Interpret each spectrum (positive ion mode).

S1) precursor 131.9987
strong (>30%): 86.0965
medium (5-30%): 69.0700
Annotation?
No confident match or formula. The spectrum may be mixed. Elutes at 94 s. Collision energy 40.

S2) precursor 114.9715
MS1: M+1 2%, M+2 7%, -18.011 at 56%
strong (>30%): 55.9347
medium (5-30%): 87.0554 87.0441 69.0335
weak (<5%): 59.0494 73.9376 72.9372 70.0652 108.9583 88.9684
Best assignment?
Likely inorganic or metal-containing ion. (p = 0.80). Elutes at 95 s. Collision energy 40.

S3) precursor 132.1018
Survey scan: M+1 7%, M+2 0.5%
strong (>30%): 86.0964 [C5H12N+ (loss of CH2O2)]
weak (<5%): 55.9347 69.0700
Which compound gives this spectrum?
[M+H]+ of C6H13NO2; a weak lead is Isoleucine, CCC(C)C(N)C(=O)O or something close to it. Likely class: Carboxylic acids and derivatives. (p = 0.53). Elutes at 100 s. Collision energy 40.
Candidates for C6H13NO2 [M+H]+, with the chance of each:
Isoleucine, CCC(C)C(N)C(=O)O: 0.53
Leucine, CC(C)CC(N)C(=O)O: 0.09
Norleucine, CCCCC(N)C(=O)O: 0.03
something else: 0.35

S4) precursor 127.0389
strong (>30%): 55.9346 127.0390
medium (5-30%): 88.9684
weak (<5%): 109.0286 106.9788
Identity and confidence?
Tentative composition C6H7O3+. Some main peaks are unassigned, so the spectrum may be mixed. The spectrum may be mixed. Elutes at 74 s. Collision energy 40.

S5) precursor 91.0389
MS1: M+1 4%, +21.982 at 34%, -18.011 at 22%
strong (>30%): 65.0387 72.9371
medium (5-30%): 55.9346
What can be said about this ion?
C3H7O3+; most likely C3H6O3 as [M+H]+. No structure assigned. Elutes at 76 s. Collision energy 40.

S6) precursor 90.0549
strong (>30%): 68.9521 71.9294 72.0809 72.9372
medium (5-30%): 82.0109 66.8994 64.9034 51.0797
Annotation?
Composition C3H8NO2+; not identified further. Possibly formed in the source. Some main peaks are unassigned, so the spectrum may be mixed. The spectrum may be mixed. Elutes at 91 s. Collision energy 40.

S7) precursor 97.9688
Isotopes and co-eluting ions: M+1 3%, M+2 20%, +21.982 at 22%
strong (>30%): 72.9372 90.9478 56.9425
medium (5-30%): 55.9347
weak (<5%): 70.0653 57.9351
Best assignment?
Likely inorganic or metal-containing ion. (p = 0.80). Elutes at 86 s. Collision energy 40.

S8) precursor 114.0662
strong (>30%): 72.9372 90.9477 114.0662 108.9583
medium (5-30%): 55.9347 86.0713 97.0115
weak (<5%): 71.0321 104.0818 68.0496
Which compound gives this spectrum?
Tentative composition C4H8N3O+. The call may need more than this one scan. Some main peaks are unassigned, so the spectrum may be mixed. The spectrum may be mixed. Elutes at 72 s. Collision energy 40.

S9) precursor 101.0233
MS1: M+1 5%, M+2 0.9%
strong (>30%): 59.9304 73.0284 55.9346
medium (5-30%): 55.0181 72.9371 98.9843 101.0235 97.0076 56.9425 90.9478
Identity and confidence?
Losses from the precursor: CO to 73.0284, CH2O2 to 55.0181. Elutes at 79 s. Collision energy 40.

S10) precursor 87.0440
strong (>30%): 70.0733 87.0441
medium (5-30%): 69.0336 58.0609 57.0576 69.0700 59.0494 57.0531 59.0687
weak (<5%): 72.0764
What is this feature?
C4H7O2+; most likely C4H6O2 as [M+H]+. No structure assigned. The spectrum may be mixed. Elutes at 95 s. Collision energy 40.

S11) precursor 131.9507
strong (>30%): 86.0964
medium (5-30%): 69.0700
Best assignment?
Likely inorganic or metal-containing ion. A better scan would help confirm this. (p = 0.78) The spectrum may be mixed. Elutes at 93 s. Collision energy 40.

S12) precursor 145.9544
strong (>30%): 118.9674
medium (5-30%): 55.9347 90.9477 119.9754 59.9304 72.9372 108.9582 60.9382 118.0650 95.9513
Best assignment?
Likely inorganic or metal-containing ion. (p = 0.80). Elutes at 86 s. Collision energy 40.

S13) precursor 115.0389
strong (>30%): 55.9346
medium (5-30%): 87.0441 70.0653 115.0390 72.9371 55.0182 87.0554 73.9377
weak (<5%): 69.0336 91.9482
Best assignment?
Tentative composition C5H7O3+. The call may need more than this one scan. Some main peaks are unassigned, so the spectrum may be mixed. The spectrum may be mixed. Elutes at 76 s. Collision energy 40.

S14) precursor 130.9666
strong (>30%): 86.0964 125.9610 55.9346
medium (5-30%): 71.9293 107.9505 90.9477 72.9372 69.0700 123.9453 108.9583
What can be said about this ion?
Likely inorganic or metal-containing ion. (p = 0.80) The spectrum may be mixed. Elutes at 94 s. Collision energy 40.

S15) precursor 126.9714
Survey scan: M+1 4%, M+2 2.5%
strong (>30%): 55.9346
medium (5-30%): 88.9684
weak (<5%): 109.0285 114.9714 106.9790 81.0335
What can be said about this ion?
Likely inorganic or metal-containing ion. (p = 0.80). Elutes at 74 s. Collision energy 40.

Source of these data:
Organism or sample type: Homo sapiens
Mass spectrometer: Thermo Q Exactive HF-X Orbitrap
Treatment: beta-glucan
Material: monocytes (cultured cells)
Method: reversed phase C18, positive mode
Run details: sample source: Cultured cells; chromatography: Reversed phase; ACQUITY UPLC BEH C18 (100 x 2.1mm,1.7um)
Project: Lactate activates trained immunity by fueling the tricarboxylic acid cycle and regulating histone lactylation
